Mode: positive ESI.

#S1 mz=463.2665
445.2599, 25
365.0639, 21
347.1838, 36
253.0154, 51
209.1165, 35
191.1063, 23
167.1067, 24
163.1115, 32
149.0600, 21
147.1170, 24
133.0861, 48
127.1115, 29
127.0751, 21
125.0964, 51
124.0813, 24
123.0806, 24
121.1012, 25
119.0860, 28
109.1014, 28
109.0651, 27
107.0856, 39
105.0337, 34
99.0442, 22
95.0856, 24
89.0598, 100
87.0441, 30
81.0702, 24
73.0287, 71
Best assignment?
Low-mass fragments fit 167.1067 C10H15O2+, 163.1115 C11H15O+, 147.1170 C11H15+, 133.0861 C6H13O3+, 127.1115 C8H15O+, 127.0751 C7H11O2+, 125.0964 C8H13O+, 123.0806 C8H11O+, 121.1012 C9H13+, 119.0860 C9H11+, 109.1014 C8H13+, 109.0651 C7H9O+, 107.0856 C8H11+, 99.0442 C5H7O2+, 95.0856 C7H11+, 89.0598 C4H9O2+, 87.0441 C4H7O2+, 81.0702 C6H9+, 73.0287 C3H5O2+. Commonly read as 133.0861 (polyethylene glycol unit), 89.0598 (polyethylene glycol unit), though other structures fit. RT = 225 s

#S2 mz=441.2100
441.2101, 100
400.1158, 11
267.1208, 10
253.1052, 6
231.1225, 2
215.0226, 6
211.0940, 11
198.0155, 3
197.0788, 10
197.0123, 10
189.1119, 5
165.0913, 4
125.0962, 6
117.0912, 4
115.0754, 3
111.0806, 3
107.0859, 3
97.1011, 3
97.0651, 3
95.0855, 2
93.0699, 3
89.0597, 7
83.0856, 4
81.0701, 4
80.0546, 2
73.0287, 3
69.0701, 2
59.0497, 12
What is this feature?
Ion formula probably C20H34NaO9+. RT = 226 s.
Annotated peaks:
441.2101: C20H34NaO9+ precursor
267.1208: C12H20NaO5+ loss of C8H14O4
253.1052: C11H18NaO5+ loss of C9H16O4
231.1225: C11H19O5+
211.0940: C9H16NaO4+
197.0788: C8H14NaO4+
189.1119: C9H17O4+
165.0913: C10H13O2+
125.0962: C8H13O+
117.0912: C6H13O2+
115.0754: C6H11O2+
111.0806: C7H11O+
107.0859: C8H11+
97.1011: C7H13+
97.0651: C6H9O+
95.0855: C7H11+
93.0699: C7H9+
89.0597: C4H9O2+
83.0856: C6H11+
81.0701: C6H9+
73.0287: C3H5O2+
69.0701: C5H9+
59.0497: C3H7O+

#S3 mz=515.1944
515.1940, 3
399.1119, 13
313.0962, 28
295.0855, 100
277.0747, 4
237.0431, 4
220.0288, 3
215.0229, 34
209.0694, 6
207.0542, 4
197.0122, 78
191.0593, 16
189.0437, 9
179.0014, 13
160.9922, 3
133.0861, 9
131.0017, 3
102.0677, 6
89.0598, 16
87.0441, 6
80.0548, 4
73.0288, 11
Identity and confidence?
Low-mass fragments fit 133.0861 C6H13O3+, 89.0598 C4H9O2+, 87.0441 C4H7O2+, 73.0288 C3H5O2+. Commonly read as 89.0598 (polyethylene glycol unit), though other structures fit. RT = 228 s

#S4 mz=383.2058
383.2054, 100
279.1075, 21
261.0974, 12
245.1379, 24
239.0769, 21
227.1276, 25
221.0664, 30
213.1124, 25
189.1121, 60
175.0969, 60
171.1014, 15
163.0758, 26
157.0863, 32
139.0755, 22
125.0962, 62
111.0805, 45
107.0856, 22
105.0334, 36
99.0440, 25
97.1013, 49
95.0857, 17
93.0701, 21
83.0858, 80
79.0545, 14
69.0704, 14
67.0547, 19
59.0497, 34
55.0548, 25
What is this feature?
Tentative formulas, best first: C20H31O7+ (score 0.86, explains 92%). Assuming C20H31O7+: peaks explained: 261.0974 C11H17O7+, 245.1379 C12H21O5+, 227.1276 C12H19O4+, 221.0664 C8H13O7+, 213.1124 C11H17O4+, 189.1121 C9H17O4+, 175.0969 C8H15O4+, 171.1014 C9H15O3+, 163.0758 C10H11O2+, 157.0863 C8H13O3+, 139.0755 C8H11O2+, 125.0962 C8H13O+, 111.0805 C7H11O+, 107.0856 C8H11+, 105.0334 C7H5O+, 99.0440 C5H7O2+, 97.1013 C7H13+, 95.0857 C7H11+, 93.0701 C7H9+, 83.0858 C6H11+, 79.0545 C6H7+, 69.0704 C5H9+, 67.0547 C5H7+, 59.0497 C3H7O+, 55.0548 C4H7+. RT = 228 s

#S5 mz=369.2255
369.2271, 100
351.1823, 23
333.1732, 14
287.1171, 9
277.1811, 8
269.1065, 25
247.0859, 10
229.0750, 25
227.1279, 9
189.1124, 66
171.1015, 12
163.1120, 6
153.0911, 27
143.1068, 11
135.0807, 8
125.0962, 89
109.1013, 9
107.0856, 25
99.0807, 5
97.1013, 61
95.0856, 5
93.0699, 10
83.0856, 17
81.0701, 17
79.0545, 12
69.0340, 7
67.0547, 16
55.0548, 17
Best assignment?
Ion formula probably C18H34NaO6+. This scan alone may not settle the call. RT = 229 s.
Annotated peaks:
369.2271: C18H34NaO6+ precursor
277.1811: C17H25O3+ loss of CH9NaO3
227.1279: C12H19O4+ loss of C6H15NaO2
189.1124: C9H17O4+ loss of C9H17NaO2
171.1015: C9H15O3+ loss of C9H19NaO3
163.1120: C11H15O+
153.0911: C9H13O2+
143.1068: C8H15O2+
135.0807: C9H11O+
125.0962: C8H13O+
109.1013: C8H13+
107.0856: C8H11+
99.0807: C6H11O+
97.1013: C7H13+
95.0856: C7H11+
93.0699: C7H9+
83.0856: C6H11+
81.0701: C6H9+
79.0545: C6H7+
69.0340: C4H5O+
67.0547: C5H7+
55.0548: C4H7+

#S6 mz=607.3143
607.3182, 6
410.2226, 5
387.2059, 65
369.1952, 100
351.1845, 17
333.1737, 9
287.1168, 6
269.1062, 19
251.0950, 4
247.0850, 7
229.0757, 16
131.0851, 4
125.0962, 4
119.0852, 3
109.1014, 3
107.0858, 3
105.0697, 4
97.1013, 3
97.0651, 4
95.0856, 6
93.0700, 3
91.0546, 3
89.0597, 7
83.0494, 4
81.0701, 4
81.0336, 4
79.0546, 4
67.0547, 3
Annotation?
Ion formula probably C33H43N4O7+. This scan alone may not settle the call. RT = 229 s

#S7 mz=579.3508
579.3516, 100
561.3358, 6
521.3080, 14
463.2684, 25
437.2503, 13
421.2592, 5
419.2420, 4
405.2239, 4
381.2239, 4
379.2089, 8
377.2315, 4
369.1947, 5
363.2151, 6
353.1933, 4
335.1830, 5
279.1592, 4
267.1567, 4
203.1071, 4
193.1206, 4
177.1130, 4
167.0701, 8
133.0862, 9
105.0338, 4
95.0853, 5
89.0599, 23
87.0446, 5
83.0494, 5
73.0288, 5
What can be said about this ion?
Low-mass fragments fit 133.0862 C6H13O3+, 95.0853 C7H11+, 89.0599 C4H9O2+, 87.0446 C4H7O2+, 83.0494 C5H7O+, 73.0288 C3H5O2+. Commonly read as 133.0862 (polyethylene glycol unit), 89.0599 (polyethylene glycol unit), though other structures fit. Tentative formulas, best first: C30H52NaO9+ (score 0.21, explains 84%). RT = 231 s

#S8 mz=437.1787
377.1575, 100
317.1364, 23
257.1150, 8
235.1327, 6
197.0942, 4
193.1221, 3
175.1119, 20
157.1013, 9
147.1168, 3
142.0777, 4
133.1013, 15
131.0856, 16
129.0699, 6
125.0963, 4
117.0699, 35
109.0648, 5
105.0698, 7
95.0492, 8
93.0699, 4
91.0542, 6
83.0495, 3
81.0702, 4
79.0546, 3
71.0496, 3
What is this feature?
Precursor loses C2H4O2 to 377.1575. Low-mass fragments fit 157.1013 C12H13+, 133.1013 C10H13+, 131.0856 C10H11+, 129.0699 C10H9+, 117.0699 C9H9+, 105.0698 C8H9+, 95.0492 C6H7O+, 91.0542 C7H7+. Tentative formulas, best first: C20H30NaO9+ (score 0.28, explains 100%). RT = 231 s

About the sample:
Sample origin: Homo sapiens
Mass spectrometer: Q Exactive
Preparation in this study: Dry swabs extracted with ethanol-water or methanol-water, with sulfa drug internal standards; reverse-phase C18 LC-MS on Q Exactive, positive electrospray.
Sample metadata: method: C18 reverse phase, positive ESI, Q Exactive; clinical group: Staphylococcus aureus device infection; extract: ethanol-water (1:1); treatment: bacteriophage therapy with antibiotics; time: day 2; material: skin swab
Project: Bacteriophage
